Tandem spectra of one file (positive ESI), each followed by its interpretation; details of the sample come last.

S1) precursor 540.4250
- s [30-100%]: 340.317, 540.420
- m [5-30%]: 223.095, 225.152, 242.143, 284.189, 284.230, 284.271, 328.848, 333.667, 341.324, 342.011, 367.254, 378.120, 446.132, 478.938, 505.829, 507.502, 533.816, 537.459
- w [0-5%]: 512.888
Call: Best ion formula, uncertain: C31H58NO6+. This scan alone may not settle the call. It comes off at 409 s.

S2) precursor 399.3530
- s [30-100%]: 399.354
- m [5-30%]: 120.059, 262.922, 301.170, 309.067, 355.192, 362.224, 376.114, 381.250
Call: Best ion formula, uncertain: C23H47N2O3+. This scan alone may not settle the call. It comes off at 359 s.

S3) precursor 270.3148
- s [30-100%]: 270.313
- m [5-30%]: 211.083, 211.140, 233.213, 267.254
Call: Best ion formula, uncertain: C18H40N+. It comes off at 405 s.

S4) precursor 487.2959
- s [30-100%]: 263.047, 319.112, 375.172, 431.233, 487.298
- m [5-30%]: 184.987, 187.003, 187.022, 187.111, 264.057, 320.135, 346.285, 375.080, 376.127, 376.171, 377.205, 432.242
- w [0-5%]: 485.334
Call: Tentatively CC(C)(C)c1cc2c(c(C(C)(C)C)c1)OP(=O)(O)Oc1c(cc(C(C)(C)C)cc1C(C)(C)C)C2 (C29H43O4P, [M+H]+). Class: Organic phosphoric acids and derivatives. Confidence 0.51. It comes off at 415 s.
Candidates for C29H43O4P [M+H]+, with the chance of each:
- CC(C)(C)c1cc2c(c(C(C)(C)C)c1)OP(=O)(O)Oc1c(cc(C(C)(C)C)cc1C(C)(C)C)C2 51%
- CC(C)(C)c1ccc2c(C(C)(C)C)c1Cc1c(C(C)(C)C)ccc(c1C(C)(C)C)OP(=O)(O)O2 4%
- COP1(=O)Oc2c(cc(C(C)(C)C)cc2C(C)(C)C)-c2cc(C(C)(C)C)cc(C(C)(C)C)c2O1 4%
- CC(C)(C)c1cc2c(c(C(C)(C)C)c1)Cc1c(cc(C(C)(C)C)cc1C(C)(C)C)OP(=O)(O)O2 4%
- something else 37%
Annotated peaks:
- m/z 187.111 C13H15O+
- m/z 319.112 C17H20O4P+
- m/z 375.172 C21H28O4P+
- m/z 431.233 C25H36O4P+ (loss of C4H8)
- m/z 487.298 C29H44O4P+ precursor

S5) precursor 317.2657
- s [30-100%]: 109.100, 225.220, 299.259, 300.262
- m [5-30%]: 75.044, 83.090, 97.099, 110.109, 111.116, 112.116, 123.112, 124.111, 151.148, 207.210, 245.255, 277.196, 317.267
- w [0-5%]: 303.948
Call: Likely the lipid MG 15:0 (C18H36O4, [M+H]+). Confidence 0.77. It comes off at 402 s.
Annotated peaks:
- m/z 75.044 C3H7O2+
- m/z 97.099 C7H13+
- m/z 109.100 C8H13+
- m/z 111.116 C8H15+
- m/z 151.148 C11H19+
- m/z 207.210 C15H27+
- m/z 225.220 C15H29O+ (loss of C3H8O3)
- m/z 299.259 C18H35O3+ (loss of H2O)
- m/z 317.267 C18H37O4+ precursor

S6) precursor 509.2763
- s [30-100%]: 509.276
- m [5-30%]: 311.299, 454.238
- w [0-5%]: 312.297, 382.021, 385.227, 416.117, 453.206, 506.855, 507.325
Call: Best ion formula, uncertain: C29H43NaO4P+. Another ion of the same compound would help confirm this. It comes off at 412 s.

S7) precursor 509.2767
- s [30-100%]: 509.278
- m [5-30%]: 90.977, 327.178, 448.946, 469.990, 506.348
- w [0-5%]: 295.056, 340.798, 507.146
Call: Ion formula C29H43NaO4P+; adduct and structure open. Another ion of the same compound would help confirm this. It comes off at 414 s.

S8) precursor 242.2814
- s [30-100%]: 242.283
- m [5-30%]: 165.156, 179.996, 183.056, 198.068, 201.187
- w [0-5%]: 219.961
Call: Ion formula C16H36N+; adduct and structure open. This scan alone may not settle the call. It comes off at 375 s.

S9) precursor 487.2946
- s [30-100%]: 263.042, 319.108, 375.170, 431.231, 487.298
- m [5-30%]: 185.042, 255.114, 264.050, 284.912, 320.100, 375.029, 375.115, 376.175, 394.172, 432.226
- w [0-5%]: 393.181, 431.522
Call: Tentatively CC(C)(C)c1cc2c(c(C(C)(C)C)c1)OP(=O)(O)Oc1c(cc(C(C)(C)C)cc1C(C)(C)C)C2 (C29H43O4P, [M+H]+). Class: Organic phosphoric acids and derivatives. This scan alone may not settle the call. Confidence 0.51. It comes off at 416 s.
Candidates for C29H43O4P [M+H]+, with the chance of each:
- CC(C)(C)c1cc2c(c(C(C)(C)C)c1)OP(=O)(O)Oc1c(cc(C(C)(C)C)cc1C(C)(C)C)C2 51%
- COP1(=O)Oc2c(cc(C(C)(C)C)cc2C(C)(C)C)-c2cc(C(C)(C)C)cc(C(C)(C)C)c2O1 3%
- CC(C)(C)c1cc(C(C)(C)C)c2cc1Cc1cc(c(C(C)(C)C)cc1C(C)(C)C)OP(=O)(O)O2 3%
- something else 43%
Annotated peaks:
- m/z 319.108 C17H20O4P+
- m/z 375.170 C21H28O4P+
- m/z 431.231 C25H36O4P+ (loss of C4H8)
- m/z 487.298 C29H44O4P+ precursor

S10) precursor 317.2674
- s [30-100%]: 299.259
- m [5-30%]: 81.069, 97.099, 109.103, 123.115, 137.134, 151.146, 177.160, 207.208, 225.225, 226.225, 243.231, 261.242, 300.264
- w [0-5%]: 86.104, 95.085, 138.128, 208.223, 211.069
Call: Likely the lipid MG 15:0 (C18H36O4, [M+H]+). Confidence 0.78. It comes off at 406 s.
Annotated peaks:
- m/z 81.069 C6H9+
- m/z 95.085 C7H11+
- m/z 109.103 C8H13+
- m/z 123.115 C9H15+
- m/z 151.146 C11H19+
- m/z 207.208 C15H27+
- m/z 243.231 C15H31O2+ (loss of C3H6O2)
- m/z 261.242 C15H33O3+ (loss of C3H4O)
- m/z 299.259 C18H35O3+ (loss of H2O)

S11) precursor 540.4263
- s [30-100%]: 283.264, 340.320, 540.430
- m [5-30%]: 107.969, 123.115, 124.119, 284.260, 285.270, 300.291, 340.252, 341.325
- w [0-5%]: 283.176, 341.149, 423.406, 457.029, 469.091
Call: Likely formula C31H57NO6 ([M+H]+, ion C31H58NO6+). Class: Fatty Acyls. Confidence 0.78. It comes off at 407 s.
Candidates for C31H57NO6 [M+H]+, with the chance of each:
- CCCCCCCCCCCCCCCC(=O)OCCN1C(C)(C)CC(OC(=O)CCC(=O)O)CC1(C)C (in silico) 23%
- something else 77%
Annotated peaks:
- m/z 123.115 C9H15+
- m/z 283.264 C18H35O2+
- m/z 284.260 C17H34NO2+
- m/z 300.291 C18H38NO2+
- m/z 340.320 C21H42NO2+
- m/z 540.430 C31H58NO6+ precursor

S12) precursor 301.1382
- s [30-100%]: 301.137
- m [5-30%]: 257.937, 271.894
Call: Best ion formula, uncertain: C16H22NaO4+. This scan alone may not settle the call. It comes off at 377 s.

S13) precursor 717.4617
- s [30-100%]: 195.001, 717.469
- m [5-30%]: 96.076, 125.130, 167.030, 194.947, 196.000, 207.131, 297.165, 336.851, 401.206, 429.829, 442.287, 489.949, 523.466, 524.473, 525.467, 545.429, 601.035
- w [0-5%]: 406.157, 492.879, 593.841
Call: Best ion formula, uncertain: C36H71NaO10P+. It comes off at 397 s.
Annotated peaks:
- m/z 167.030 C6H8NaO4+
- m/z 195.001 C3H9NaO6P+
- m/z 401.206 C18H35NaO6P+
- m/z 717.469 C36H71NaO10P+ precursor

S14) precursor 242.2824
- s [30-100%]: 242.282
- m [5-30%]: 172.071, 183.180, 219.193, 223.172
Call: Best ion formula, uncertain: C16H36N+. It comes off at 377 s.

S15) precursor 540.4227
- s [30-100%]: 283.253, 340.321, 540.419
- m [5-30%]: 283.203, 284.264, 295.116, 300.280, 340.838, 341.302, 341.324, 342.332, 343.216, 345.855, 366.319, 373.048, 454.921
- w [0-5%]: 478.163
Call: Best ion formula, uncertain: C31H58NO6+. It comes off at 409 s.

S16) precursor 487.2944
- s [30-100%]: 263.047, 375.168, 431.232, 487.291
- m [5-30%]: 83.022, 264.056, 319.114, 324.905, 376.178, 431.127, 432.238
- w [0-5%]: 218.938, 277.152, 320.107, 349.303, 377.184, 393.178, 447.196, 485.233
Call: Tentatively CC(C)(C)c1cc2c(c(C(C)(C)C)c1)OP(=O)(O)Oc1c(cc(C(C)(C)C)cc1C(C)(C)C)C2 (C29H43O4P, [M+H]+). Class: Organic phosphoric acids and derivatives. Confidence 0.55. It comes off at 412 s.
Candidates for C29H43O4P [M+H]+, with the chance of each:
- CC(C)(C)c1cc2c(c(C(C)(C)C)c1)OP(=O)(O)Oc1c(cc(C(C)(C)C)cc1C(C)(C)C)C2 55%
- COP1(=O)Oc2c(cc(C(C)(C)C)cc2C(C)(C)C)-c2cc(C(C)(C)C)cc(C(C)(C)C)c2O1 3%
- CC(C)(C)c1cc(C(C)(C)C)c2cc1Cc1cc(c(C(C)(C)C)cc1C(C)(C)C)OP(=O)(O)O2 3%
- something else 39%
Annotated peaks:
- m/z 277.152 C13H26O4P+
- m/z 375.168 C21H28O4P+
- m/z 377.184 C21H30O4P+
- m/z 431.232 C25H36O4P+ (loss of C4H8)
- m/z 487.291 C29H44O4P+ precursor

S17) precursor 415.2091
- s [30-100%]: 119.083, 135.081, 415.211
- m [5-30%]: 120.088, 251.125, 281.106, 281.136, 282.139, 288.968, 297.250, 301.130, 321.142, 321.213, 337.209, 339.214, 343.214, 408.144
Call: Best ion formula, uncertain: C24H31O6+. Some main peaks are unassigned, so the spectrum may be mixed. It comes off at 311 s.

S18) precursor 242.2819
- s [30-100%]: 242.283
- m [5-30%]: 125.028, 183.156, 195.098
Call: Best ion formula, uncertain: C16H36N+. It comes off at 373 s.

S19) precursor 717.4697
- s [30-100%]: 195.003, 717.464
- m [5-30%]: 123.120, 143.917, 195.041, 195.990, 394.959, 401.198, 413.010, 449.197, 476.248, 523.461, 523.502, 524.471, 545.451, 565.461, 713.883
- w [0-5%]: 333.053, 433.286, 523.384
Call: Best ion formula, uncertain: C36H71NaO10P+. It comes off at 396 s.

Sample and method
Source: Staphylococcus aureus
Mass spectrometer: maXis
This injection: material: bacterial isolate extract; clinical group: atopic dermatitis; extract: ethyl acetate/methanol 50/50, SPE Oasis HLB
Study: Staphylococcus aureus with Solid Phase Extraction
Tags: metabolomics, LC-MS
